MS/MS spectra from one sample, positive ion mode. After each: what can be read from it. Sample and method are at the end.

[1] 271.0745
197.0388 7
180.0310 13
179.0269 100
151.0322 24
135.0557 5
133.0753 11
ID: Likely formula C11H14N2O4S ([M+H]+, ion C11H15N2O4S+). (p = 0.82). Eluted at 3.3 min.

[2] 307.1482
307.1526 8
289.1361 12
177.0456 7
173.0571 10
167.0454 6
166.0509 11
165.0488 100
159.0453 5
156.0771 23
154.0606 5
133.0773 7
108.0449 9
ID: Small ions: 156.0771 C6H10N3O2+, 108.0449 C6H6NO+. No confident formula. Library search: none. Eluted at 4.1 min.

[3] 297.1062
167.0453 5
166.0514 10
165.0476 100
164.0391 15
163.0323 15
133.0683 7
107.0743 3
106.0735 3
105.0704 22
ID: Ion formula probably C17H17N2OS+. (p = 0.89). Eluted at 4.7 min.

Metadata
MS platform: maXis
Study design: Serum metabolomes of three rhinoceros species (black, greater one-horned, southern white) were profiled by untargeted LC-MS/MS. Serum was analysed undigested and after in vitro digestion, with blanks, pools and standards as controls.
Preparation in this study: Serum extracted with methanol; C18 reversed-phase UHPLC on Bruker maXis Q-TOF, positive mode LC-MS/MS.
Run type: standard
Study: SD Zoo - Rhino serum - 2020
